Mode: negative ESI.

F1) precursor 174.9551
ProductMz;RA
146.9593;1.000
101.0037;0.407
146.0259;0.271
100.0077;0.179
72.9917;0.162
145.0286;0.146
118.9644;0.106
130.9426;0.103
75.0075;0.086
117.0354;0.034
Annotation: Mass differences fit CO to 146.9593. Formula: undetermined. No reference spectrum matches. Elutes at 26.3 min. CE 30.

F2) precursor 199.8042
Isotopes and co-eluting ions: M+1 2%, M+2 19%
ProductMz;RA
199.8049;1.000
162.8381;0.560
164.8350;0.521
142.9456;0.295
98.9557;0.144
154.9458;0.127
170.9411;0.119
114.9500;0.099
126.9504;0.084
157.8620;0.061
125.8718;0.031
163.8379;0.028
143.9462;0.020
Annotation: Likely inorganic or metal-containing ion. Elutes at 26.3 min. CE 30.

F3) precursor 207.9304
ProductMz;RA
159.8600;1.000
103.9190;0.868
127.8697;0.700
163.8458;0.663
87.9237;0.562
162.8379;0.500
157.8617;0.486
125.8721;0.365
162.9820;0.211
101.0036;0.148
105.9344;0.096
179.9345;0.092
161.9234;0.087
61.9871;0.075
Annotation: Likely inorganic or metal-containing ion. Elutes at 26.3 min. CE 30.

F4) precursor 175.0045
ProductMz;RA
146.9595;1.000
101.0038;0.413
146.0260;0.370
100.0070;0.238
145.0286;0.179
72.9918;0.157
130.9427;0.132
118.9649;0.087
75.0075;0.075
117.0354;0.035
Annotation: Mass differences fit C2H2O3 to 101.0038. Formula: undetermined. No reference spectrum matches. Elutes at 26.3 min. CE 30.

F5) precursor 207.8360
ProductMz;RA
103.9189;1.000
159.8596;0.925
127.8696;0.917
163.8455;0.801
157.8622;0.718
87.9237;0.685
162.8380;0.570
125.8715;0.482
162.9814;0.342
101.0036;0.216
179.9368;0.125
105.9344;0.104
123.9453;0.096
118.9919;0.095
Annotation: Likely inorganic or metal-containing ion. Elutes at 26.4 min. CE 30.

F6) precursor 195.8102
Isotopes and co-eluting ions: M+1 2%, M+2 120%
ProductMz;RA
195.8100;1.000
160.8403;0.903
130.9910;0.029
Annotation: Likely inorganic or metal-containing ion. Elutes at 26.4 min. CE 30.

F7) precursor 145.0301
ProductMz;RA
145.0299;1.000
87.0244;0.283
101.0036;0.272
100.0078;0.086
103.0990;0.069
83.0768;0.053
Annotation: Mass differences fit CH3NO to 100.0078. Formula: undetermined. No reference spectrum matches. Elutes at 26.6 min. CE 30.

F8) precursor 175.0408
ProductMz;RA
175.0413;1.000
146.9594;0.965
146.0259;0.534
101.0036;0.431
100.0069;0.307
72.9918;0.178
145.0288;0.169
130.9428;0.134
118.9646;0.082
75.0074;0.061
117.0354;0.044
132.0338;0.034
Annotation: Mass differences fit CH2O to 145.0288, C2H5NO2 to 100.0069. Formula: undetermined. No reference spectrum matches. Elutes at 26.6 min. CE 30.

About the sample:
Species: Homo sapiens
Mass spectrometer: Agilent 6545 QTOF
Material: breast cancer cells
Strain: MDA-MB-231
Genotype: KDM2B knockdown (shKDM2B)
Extract: 80% methanol
Run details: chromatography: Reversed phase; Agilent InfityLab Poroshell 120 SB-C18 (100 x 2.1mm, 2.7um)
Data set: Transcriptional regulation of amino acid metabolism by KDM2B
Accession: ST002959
